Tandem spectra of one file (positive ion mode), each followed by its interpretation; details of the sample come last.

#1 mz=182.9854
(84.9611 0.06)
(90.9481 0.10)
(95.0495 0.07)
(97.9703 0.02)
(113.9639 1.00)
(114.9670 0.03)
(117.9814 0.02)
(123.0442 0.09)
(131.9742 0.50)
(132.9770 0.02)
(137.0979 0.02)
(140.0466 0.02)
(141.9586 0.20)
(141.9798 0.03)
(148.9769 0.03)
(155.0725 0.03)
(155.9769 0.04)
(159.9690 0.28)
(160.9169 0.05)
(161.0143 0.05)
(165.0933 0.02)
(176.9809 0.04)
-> Reads as inorganic or metal-containing ion. Estimated probability 0.80. tR 1.8 min.

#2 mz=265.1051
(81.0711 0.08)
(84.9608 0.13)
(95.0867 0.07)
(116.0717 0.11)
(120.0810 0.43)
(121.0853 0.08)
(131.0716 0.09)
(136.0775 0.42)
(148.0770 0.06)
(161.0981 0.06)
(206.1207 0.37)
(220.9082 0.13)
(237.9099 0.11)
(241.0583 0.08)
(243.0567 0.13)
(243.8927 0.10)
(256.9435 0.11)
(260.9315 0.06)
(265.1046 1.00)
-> Fragments with one fitting formula: 120.0810 C8H10N+, 116.0717 C5H10NO2+, 95.0867 C7H11+. Possible markers: 120.0810 (phenylalanine immonium). Formula: undetermined. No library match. tR 1.8 min.

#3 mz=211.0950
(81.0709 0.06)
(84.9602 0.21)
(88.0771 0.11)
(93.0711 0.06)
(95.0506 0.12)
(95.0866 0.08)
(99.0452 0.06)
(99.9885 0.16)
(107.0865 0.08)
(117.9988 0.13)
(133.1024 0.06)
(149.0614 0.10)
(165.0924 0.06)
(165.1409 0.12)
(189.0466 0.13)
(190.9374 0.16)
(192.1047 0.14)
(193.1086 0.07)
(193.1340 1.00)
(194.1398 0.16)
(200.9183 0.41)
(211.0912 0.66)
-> Fragments with one fitting formula: 99.0452 C5H7O2+, 95.0866 C7H11+, 81.0709 C6H9+. Formula: undetermined. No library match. tR 1.7 min.

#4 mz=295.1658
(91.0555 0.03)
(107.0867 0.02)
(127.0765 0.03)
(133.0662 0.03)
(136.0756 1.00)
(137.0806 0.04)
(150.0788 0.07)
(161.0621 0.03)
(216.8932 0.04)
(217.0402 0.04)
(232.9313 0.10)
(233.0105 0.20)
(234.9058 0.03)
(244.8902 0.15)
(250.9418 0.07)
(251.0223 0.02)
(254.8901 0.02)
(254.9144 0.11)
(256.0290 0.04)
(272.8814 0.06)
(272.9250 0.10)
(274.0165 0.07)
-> Tentatively H-Tyr-Leu-OH, CC(C)CC(NC(=O)C(N)Cc1ccc(O)cc1)C(=O)O or a related isomer (C15H22N2O4, [M+H]+). Class: Carboxylic acids and derivatives. Estimated probability 0.56. tR 1.7 min.
Fragment ions: 136.0756 C8H10NO+

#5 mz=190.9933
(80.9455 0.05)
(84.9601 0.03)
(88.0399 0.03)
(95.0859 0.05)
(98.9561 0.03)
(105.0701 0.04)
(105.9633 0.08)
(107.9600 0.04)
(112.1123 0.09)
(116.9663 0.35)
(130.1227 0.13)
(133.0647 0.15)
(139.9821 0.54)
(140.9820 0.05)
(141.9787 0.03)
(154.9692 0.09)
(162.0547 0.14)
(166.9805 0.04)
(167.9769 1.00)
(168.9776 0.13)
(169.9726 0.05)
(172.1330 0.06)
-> Reads as inorganic or metal-containing ion. Estimated probability 0.80. tR 1.7 min.

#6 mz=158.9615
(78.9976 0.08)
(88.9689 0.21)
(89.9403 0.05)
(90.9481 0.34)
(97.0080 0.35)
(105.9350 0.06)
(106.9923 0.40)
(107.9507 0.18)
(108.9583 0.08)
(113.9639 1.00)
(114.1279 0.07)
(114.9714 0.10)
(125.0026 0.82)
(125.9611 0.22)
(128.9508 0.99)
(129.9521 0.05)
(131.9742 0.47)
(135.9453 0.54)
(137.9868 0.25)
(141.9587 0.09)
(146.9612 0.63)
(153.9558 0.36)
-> Reads as inorganic or metal-containing ion. Estimated probability 0.80. tR 1.8 min.

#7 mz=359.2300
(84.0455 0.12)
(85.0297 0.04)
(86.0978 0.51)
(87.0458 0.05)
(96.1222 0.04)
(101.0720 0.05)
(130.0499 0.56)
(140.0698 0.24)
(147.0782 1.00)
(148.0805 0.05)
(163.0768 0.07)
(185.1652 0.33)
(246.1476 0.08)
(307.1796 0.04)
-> Fragments with one fitting formula: 130.0499 C5H8NO3+, 84.0455 C4H6NO+. Formula: undetermined. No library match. tR 1.8 min.

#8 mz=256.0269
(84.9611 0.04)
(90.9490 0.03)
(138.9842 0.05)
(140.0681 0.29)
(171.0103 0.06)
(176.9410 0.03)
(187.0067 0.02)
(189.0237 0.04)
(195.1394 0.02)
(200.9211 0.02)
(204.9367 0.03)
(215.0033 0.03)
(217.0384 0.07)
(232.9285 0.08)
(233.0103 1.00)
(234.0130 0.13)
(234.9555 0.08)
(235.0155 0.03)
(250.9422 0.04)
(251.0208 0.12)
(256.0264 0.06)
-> Likely iron adduct ion: FeC9H14NO4+. A better scan would help confirm this. Estimated probability 0.73. tR 1.7 min.

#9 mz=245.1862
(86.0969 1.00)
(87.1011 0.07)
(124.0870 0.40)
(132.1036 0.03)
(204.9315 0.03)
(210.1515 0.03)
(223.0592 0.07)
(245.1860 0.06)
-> Tentatively Leucylleucine, CC(C)CC(N)C(=O)NC(CC(C)C)C(=O)O or a related isomer (C12H24N2O3, [M+H]+). Class: Carboxylic acids and derivatives. Estimated probability 0.52. tR 1.7 min.
Possible structures for C12H24N2O3 [M+H]+ (probability): Leucylleucine, CC(C)CC(N)C(=O)NC(CC(C)C)C(=O)O (0.52); H-Leu-Ile-OH, CCC(C)C(NC(=O)C(N)CC(C)C)C(=O)O (0.05); H-Ile-Leu-OH, CCC(C)C(N)C(=O)NC(CC(C)C)C(=O)O (0.04); Isoleucylisoleucine, CCC(C)C(N)C(=O)NC(C(=O)O)C(C)CC (0.03); none of these (0.36)
Fragment ions: 245.1860 C12H25N2O3+ (precursor); 86.0969 C5H12N+

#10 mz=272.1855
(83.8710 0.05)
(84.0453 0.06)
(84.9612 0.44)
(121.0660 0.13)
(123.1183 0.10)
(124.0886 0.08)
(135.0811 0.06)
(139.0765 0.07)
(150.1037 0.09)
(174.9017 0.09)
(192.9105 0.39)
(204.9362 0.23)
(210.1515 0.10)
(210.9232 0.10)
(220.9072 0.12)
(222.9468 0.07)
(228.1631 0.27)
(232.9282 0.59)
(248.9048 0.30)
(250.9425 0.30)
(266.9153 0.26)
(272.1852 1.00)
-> Reads as inorganic or metal-containing ion. Estimated probability 0.80. tR 1.8 min.

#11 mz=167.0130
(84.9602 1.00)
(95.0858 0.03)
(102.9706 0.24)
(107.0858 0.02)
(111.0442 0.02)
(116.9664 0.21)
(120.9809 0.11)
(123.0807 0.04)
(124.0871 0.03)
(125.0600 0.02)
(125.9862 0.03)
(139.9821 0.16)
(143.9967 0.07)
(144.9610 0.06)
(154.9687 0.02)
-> Reads as inorganic or metal-containing ion. Estimated probability 0.80. tR 1.8 min.

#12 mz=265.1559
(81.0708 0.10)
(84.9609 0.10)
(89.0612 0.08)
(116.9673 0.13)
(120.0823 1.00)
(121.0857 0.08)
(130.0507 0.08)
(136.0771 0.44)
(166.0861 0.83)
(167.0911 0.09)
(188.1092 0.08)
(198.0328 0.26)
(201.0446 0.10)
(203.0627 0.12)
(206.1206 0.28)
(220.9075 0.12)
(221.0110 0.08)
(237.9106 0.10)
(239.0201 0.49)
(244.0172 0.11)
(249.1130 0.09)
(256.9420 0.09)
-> Fragments with one fitting formula: 130.0507 C5H8NO3+, 81.0708 C6H9+. Formula: undetermined. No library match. tR 1.7 min.

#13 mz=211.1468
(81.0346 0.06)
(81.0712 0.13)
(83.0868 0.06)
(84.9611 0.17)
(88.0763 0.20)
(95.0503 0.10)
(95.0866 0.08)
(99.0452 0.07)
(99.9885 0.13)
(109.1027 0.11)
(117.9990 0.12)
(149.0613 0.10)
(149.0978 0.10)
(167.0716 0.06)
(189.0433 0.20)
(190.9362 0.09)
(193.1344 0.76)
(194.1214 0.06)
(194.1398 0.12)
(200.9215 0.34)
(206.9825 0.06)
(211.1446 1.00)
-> Likely formula C11H18N2O2 ([M+H]+, ion C11H19N2O2+). tR 1.7 min.

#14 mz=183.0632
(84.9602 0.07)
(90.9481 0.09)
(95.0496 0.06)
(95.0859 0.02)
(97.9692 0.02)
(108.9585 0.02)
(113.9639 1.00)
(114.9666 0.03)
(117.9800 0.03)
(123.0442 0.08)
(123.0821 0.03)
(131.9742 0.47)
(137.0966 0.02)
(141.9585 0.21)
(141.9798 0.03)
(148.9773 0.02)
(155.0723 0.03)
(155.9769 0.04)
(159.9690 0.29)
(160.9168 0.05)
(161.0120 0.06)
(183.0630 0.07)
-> Best ion formula, uncertain: C7H12NaO4+. Much of the strong signal is not assigned to this ion. tR 1.7 min.

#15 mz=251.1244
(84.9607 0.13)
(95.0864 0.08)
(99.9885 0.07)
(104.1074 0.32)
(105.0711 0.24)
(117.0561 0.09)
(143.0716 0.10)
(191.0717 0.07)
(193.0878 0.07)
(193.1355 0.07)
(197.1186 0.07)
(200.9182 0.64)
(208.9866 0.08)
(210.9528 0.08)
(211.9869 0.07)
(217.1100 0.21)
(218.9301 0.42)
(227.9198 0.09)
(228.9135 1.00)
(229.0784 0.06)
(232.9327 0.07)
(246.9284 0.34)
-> Fragments with one fitting formula: 143.0716 C7H11O3+, 105.0711 C8H9+, 104.1074 C5H14NO+, 95.0864 C7H11+. Possible markers: 104.1074 (choline). Formula: undetermined. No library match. tR 1.8 min.

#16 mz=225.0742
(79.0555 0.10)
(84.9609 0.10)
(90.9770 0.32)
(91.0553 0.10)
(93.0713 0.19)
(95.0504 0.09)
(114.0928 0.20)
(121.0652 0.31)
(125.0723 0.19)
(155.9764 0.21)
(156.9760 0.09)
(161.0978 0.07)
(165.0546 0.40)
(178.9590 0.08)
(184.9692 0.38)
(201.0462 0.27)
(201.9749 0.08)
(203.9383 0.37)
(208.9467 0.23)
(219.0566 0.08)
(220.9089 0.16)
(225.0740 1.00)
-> Mass differences fit C2H4O2 to 165.0546. Fragments with one fitting formula: 95.0504 C6H7O+. Formula: undetermined. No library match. tR 1.7 min.

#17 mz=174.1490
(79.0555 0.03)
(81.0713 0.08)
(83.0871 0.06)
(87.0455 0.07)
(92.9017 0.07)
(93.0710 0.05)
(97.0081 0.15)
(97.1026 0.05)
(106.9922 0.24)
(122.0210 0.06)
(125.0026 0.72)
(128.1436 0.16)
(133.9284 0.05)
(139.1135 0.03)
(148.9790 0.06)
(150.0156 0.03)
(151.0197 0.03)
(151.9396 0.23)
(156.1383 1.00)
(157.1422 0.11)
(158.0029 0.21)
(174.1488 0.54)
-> Ion formula C9H20NO2+; adduct and structure open. A better scan would help confirm this. tR 1.7 min.

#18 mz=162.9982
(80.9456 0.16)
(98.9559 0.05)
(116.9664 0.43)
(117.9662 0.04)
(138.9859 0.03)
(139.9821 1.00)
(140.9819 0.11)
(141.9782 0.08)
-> Reads as inorganic or metal-containing ion. Estimated probability 0.80. tR 1.7 min.

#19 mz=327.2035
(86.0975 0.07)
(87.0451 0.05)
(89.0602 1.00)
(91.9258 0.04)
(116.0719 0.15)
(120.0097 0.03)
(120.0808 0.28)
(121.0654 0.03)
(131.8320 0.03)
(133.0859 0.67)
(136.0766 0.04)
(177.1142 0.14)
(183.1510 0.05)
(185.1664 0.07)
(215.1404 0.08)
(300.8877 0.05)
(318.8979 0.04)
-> Fragments with one fitting formula: 120.0808 C8H10N+, 89.0602 C4H9O2+, 87.0451 C4H7O2+, 86.0975 C5H12N+. Possible markers: 120.0808 (phenylalanine immonium), 89.0602 (polyethylene glycol unit). Candidate ion formulas, none certain: C15H27N4O4+ (score 0.26, explains 68%). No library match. tR 1.8 min.

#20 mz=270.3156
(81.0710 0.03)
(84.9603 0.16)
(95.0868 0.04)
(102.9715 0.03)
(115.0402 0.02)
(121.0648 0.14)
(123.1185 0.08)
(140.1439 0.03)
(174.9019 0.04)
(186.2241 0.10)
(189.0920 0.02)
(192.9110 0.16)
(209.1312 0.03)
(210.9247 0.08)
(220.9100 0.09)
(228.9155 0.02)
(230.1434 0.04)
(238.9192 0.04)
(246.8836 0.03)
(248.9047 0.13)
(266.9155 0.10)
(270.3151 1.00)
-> Best ion formula, uncertain: C18H40N+. A better scan would help confirm this. tR 1.8 min.

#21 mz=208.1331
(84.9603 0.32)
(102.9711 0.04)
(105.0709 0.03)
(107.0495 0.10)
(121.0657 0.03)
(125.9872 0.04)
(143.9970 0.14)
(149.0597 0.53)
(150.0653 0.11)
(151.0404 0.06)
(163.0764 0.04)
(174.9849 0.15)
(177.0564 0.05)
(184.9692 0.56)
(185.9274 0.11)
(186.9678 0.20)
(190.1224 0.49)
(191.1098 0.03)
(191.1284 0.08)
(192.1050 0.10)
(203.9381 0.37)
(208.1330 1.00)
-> Best ion formula, uncertain: C12H18NO2+. tR 1.8 min.

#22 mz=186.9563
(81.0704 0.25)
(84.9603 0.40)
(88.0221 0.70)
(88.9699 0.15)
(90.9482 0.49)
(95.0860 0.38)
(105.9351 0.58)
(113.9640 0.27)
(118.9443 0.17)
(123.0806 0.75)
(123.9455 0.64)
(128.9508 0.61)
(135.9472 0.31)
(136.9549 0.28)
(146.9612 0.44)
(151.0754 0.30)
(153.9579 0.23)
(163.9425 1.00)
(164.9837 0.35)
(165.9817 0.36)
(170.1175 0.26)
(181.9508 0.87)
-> Reads as inorganic or metal-containing ion. Estimated probability 0.80. tR 1.8 min.

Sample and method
Study organism: Homo sapiens
Instrument: Q Exactive
Preparation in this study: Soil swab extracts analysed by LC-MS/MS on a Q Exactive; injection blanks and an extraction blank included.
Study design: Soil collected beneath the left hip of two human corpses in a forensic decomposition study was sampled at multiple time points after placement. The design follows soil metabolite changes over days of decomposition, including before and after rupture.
Health: post rupture
Treatment: corpse decomposition
Material: soil beneath corpse left hip
Time: 14 days since placement
Setting: pine forest
Project: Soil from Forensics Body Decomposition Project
